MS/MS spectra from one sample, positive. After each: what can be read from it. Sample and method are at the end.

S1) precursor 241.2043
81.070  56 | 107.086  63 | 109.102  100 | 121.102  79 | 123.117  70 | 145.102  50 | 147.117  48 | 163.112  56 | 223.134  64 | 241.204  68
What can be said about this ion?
No confident match or formula. Eluted at 6.0 min.

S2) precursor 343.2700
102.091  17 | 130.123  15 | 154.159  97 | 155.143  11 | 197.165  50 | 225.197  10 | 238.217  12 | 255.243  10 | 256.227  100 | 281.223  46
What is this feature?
Low-mass fragments fit 154.159 C10H20N+, 130.123 C7H16NO+, 102.091 C5H12NO+. Eluted at 6.3 min.

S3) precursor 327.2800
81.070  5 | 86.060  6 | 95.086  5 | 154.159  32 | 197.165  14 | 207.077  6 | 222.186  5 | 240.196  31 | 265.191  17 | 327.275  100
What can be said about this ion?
Low-mass fragments fit 154.159 C10H20N+, 95.086 C7H11+, 86.060 C4H8NO+, 81.070 C6H9+. Eluted at 5.5 min.

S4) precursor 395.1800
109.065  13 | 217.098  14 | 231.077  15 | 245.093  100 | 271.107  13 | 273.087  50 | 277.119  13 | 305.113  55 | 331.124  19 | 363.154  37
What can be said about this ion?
Mass differences fit CH4O to 363.154. Low-mass fragments fit 109.065 C7H9O+. Eluted at 6.4 min.

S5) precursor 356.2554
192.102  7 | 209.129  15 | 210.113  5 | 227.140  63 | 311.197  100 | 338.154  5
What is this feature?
Candidate ion formulas, none certain: C18H34N3O4+ (score 0.34, explains 71%). Mass differences fit C2H7N to 311.197. Eluted at 5.6 min.

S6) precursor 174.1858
100.112  61 C6H14N+ (loss of C4H10O) | 104.107  19 C5H14NO+ (loss of C5H10) | 128.071  3 | 132.081  4 | 133.065  4 | 146.060  4 | 156.175  6 C10H22N+ (loss of H2O) | 174.186  100 precursor
What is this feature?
Ion C10H24NO+, likely [M+H]+ of C10H23NO; structure open. A better scan would help confirm this. (p = 0.81). Eluted at 5.9 min.
Chance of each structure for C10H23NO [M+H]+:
- 2-(dibutylamino)ethanol, CCCCN(CCO)CCCC: 0.31
- something else: 0.69

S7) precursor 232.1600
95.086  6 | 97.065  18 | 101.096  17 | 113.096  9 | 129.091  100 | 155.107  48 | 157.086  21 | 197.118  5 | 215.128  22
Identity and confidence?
No confident match or formula. Eluted at 5.8 min.

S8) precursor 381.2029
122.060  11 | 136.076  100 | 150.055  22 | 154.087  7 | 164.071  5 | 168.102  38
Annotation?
Candidate ion formulas, none certain: C19H29N2O6+ (score 0.86, explains 86%). Top candidate: [M+H]+ of C19H28N2O6. If C19H29N2O6+: fragments: 168.102 C9H14NO2+, 164.071 C9H10NO2+, 154.087 C8H12NO2+, 150.055 C8H8NO2+, 136.076 C8H10NO+, 122.060 C7H8NO+. Eluted at 5.7 min.

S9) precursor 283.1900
149.097  25 C10H13O+ (loss of C6H14O3) | 151.076  80 C9H11O2+ (loss of C7H16O2) | 177.091  16 | 189.128  26 C13H17O+ (loss of C3H10O3) | 207.139  35 C13H19O2+ (loss of C3H8O2) | 209.118  17 C12H17O3+ (loss of C4H10O) | 219.175  26 C15H23O+ (loss of CH2O2 + H2O) | 233.154  17 C15H21O2+ (loss of CH6O2) | 251.165  53 C15H23O3+ (loss of CH4O) | 265.180  100 C16H25O3+ (loss of H2O)
What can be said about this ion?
Ion C16H27O4+, likely [M+H]+ of C16H26O4; structure open. (p = 0.85). Eluted at 6.7 min.

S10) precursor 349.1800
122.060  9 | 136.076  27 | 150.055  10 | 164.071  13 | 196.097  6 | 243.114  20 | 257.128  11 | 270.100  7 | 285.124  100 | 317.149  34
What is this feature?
Low-mass fragments fit 136.076 C8H10NO+, 122.060 C7H8NO+. Often a marker: 136.076 (tyrosine immonium); isomers are possible. Eluted at 5.7 min.

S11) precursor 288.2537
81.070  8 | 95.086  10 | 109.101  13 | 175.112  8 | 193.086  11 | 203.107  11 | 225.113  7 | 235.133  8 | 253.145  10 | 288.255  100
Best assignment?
Ion formula probably C16H34NO3+. Eluted at 5.7 min.

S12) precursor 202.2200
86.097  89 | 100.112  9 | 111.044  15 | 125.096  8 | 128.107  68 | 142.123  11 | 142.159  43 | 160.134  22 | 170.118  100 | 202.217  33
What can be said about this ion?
Unassigned. Eluted at 6.0 min.

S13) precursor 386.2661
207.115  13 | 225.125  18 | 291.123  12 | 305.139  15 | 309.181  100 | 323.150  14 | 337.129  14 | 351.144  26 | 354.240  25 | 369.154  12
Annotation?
Mass differences fit CH4O to 354.240. Eluted at 6.1 min.

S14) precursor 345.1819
224.095  7 | 237.103  6 | 252.126  12 C16H16N2O+• | 253.134  21 C16H17N2O+ (loss of C3H8O3) | 281.129  100 C17H17N2O2+ (loss of C2H8O2) | 313.155  86 C18H21N2O3+ (loss of CH4O) | 345.181  13 precursor
Which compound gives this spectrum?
Ion C19H25N2O4+, likely [M+H]+ of C19H24N2O4; structure open. (p = 0.85). Eluted at 5.7 min.

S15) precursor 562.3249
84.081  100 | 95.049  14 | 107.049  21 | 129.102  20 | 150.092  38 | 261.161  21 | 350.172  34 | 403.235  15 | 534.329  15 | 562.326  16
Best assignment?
Candidate ion formulas, none certain: C28H44N5O7+ (score 0.34, explains 92%). Mass differences fit CO to 534.329. Low-mass fragments fit 150.092 C9H12NO+, 129.102 C6H13N2O+, 107.049 C7H7O+, 95.049 C6H7O+, 84.081 C5H10N+. Often a marker: 84.081 (lysine or pipecolate immonium); isomers are possible. Eluted at 6.3 min.

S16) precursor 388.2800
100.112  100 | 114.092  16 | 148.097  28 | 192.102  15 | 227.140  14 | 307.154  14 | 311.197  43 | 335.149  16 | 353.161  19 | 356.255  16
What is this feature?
Mass differences fit CH4O to 356.255. Low-mass fragments fit 148.097 C6H14NO3+, 114.092 C6H12NO+, 100.112 C6H14N+. Eluted at 5.7 min.

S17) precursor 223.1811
107.086  49 C8H11+ (loss of C5H12N2O) | 121.101  21 C9H13+ (loss of C4H10N2O) | 125.096  24 C8H13O+ (loss of C5H10N2) | 163.076  27 | 163.112  48 C11H15O+ (loss of C2H8N2) | 177.091  26 | 205.086  22 | 205.123  34 | 205.171  29 C13H21N2+ (loss of H2O) | 223.181  100 precursor
Identity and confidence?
Ion formula probably C13H23N2O+. This ion alone may not settle the call. (p = 0.85). Eluted at 5.7 min.

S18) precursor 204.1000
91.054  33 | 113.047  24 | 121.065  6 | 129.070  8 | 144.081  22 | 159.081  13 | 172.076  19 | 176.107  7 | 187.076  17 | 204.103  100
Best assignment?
Low-mass fragments fit 121.065 C8H9O+, 91.054 C7H7+. Often a marker: 91.054 (benzyl or tropylium); isomers are possible. Eluted at 5.9 min.

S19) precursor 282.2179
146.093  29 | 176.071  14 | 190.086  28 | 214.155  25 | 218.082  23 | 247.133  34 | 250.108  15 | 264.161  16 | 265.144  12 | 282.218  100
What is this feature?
Mass differences fit C5H8 to 214.155. Low-mass fragments fit 146.093 C5H12N3O2+. Eluted at 6.5 min.

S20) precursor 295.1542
107.086  61 C8H11+ (loss of C8H12O5) | 119.086  49 C9H11+ (loss of C7H12O5) | 125.096  54 C8H13O+ (loss of C8H10O4) | 127.039  71 C6H7O3+ (loss of C10H16O2) | 203.107  64 C13H15O2+ (loss of C3H8O3) | 217.123  68 C14H17O2+ (loss of C2H6O3) | 245.117  52 C15H17O3+ (loss of CH6O2) | 260.158  71 | 277.144  67 C16H21O4+ (loss of H2O) | 295.154  100 precursor
Best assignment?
Ion C16H23O5+, likely [M+H]+ of C16H22O5; structure open. (p = 0.81). Eluted at 6.4 min.

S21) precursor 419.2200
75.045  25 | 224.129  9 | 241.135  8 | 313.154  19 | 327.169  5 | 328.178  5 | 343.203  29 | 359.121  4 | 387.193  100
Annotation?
Mass differences fit CH4O to 387.193. Low-mass fragments fit 75.045 C3H7O2+. Eluted at 6.3 min.

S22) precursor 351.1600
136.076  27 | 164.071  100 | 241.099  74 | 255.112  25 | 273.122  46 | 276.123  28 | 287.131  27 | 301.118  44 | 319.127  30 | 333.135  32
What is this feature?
Low-mass fragments fit 136.076 C8H10NO+. Often a marker: 136.076 (tyrosine immonium); isomers are possible. Eluted at 5.6 min.

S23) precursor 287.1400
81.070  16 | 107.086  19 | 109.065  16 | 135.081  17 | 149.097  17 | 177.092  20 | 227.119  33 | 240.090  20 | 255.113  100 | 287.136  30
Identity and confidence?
Candidate ion formulas, none certain: C16H19N2O3+ (score 0.54, explains 100%). Top candidate: [M+H]+ of C16H18N2O3. If C16H19N2O3+: assigned ions: 255.113 C15H15N2O2+, 227.119 C14H15N2O+, 177.092 C11H13O2+, 149.097 C10H13O+, 135.081 C9H11O+, 109.065 C7H9O+, 107.086 C8H11+, 81.070 C6H9+. Mass differences fit CH4O to 255.113, C2H4O2 to 227.119. Eluted at 6.6 min.

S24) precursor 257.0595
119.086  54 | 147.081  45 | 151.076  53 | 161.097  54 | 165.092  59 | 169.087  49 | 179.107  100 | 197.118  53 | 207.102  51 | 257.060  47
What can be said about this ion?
Low-mass fragments fit 169.087 C9H13O3+, 165.092 C10H13O2+, 151.076 C9H11O2+, 119.086 C9H11+. Eluted at 6.0 min.

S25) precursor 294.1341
84.045  34 C4H6NO+ | 91.054  31 C7H7+ | 98.060  21 C5H8NO+ (loss of C10H12O4) | 116.071  48 C5H10NO2+ (loss of C10H10O3) | 144.066  100 C6H10NO3+ (loss of C9H10O2) | 158.082  11 C7H12NO3+ (loss of C8H8O2) | 176.092  20 C7H14NO4+ (loss of C8H6O) | 234.113  15 C13H16NO3+ (loss of C2H4O2) | 262.108  6 C14H16NO4+ (loss of CH4O) | 294.135  4 precursor
Annotation?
Tentatively dimethyl 2-[(2-phenylacetyl)amino]pentanedioate, COC(=O)CCC(NC(=O)Cc1ccccc1)C(=O)OC (C15H19NO5, [M+H]+). (p = 0.57). Eluted at 6.5 min.
Chance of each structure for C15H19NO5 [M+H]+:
- dimethyl 2-[(2-phenylacetyl)amino]pentanedioate, COC(=O)CCC(NC(=O)Cc1ccccc1)C(=O)OC: 0.57
- 2-(3-phenylpropanoylamino)hexanedioic acid, O=C(O)CCCC(NC(=O)CCc1ccccc1)C(=O)O: 0.09
- something else: 0.34

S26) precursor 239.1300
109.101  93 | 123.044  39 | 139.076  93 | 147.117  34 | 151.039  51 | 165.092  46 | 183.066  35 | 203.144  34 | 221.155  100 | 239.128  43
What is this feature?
Low-mass fragments fit 165.092 C10H13O2+, 147.117 C11H15+, 139.076 C8H11O2+, 123.044 C7H7O2+, 109.101 C8H13+. Eluted at 6.2 min.

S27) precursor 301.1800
177.091  8 C11H13O2+ (loss of C8H12O) | 185.096  9 C13H13O+ (loss of C6H12O2) | 241.098  16 | 241.159  25 C17H21O+ (loss of C2H4O2) | 245.118  21 C15H17O3+ (loss of C4H8) | 255.113  18 | 269.092  26 | 283.108  22 | 283.170  12 C19H23O2+ (loss of H2O) | 301.180  100 precursor
Annotation?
Ion formula probably C19H25O3+. (p = 0.66). Eluted at 6.4 min.

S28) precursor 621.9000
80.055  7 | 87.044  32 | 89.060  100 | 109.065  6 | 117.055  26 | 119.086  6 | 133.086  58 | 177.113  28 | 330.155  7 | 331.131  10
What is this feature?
Low-mass fragments fit 133.086 C6H13O3+, 119.086 C9H11+, 117.055 C5H9O3+, 109.065 C7H9O+, 89.060 C4H9O2+, 87.044 C4H7O2+. Often a marker: 133.086 (polyethylene glycol unit), 89.060 (polyethylene glycol unit); isomers are possible. Eluted at 5.9 min.

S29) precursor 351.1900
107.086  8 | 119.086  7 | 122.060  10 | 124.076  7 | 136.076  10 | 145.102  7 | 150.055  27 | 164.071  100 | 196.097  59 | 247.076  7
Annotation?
Low-mass fragments fit 145.102 C11H13+, 136.076 C8H10NO+, 124.076 C7H10NO+, 122.060 C7H8NO+, 119.086 C9H11+, 107.086 C8H11+. Eluted at 6.3 min.

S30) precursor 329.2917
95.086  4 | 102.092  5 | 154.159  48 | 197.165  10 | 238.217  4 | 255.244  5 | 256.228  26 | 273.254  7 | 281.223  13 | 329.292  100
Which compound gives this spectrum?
Candidate ion formulas, none certain: C17H37N4O2+ (score 0.40, explains 92%). Low-mass fragments fit 154.159 C10H20N+, 102.092 C5H12NO+, 95.086 C7H11+. Eluted at 6.0 min.

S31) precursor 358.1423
115.039  21 C5H7O3+ | 131.086  13 C10H11+ | 149.097  24 C10H13O+ | 159.081  23 C11H11O+ (loss of C10H10NNaO2) | 177.092  20 C11H13O2+ (loss of C10H8NNaO) | 213.068  100 | 244.111  19 C16H15NNa+ (loss of C5H6O3) | 305.139  11 C18H20NNaO2+• | 323.150  18 | 326.116  85 C20H17NNaO2+ (loss of CH4O)
What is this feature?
Ion formula probably C21H21NNaO3+. This ion alone may not settle the call. (p = 0.72). Eluted at 6.1 min.

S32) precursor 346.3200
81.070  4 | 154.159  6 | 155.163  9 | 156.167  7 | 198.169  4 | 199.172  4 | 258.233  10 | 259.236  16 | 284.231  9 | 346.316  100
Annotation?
Low-mass fragments fit 154.159 C10H20N+, 81.070 C6H9+. Eluted at 6.1 min.

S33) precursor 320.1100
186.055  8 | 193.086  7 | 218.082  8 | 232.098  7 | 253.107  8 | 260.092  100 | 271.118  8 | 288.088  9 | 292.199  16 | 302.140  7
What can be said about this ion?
Not annotated. Eluted at 5.5 min.

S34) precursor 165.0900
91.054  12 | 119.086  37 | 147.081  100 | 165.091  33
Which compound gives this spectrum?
Low-mass fragments fit 119.086 C9H11+, 91.054 C7H7+. Eluted at 5.8 min.

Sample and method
Source given for the study: environmental samples
Instrument: Q Exactive
This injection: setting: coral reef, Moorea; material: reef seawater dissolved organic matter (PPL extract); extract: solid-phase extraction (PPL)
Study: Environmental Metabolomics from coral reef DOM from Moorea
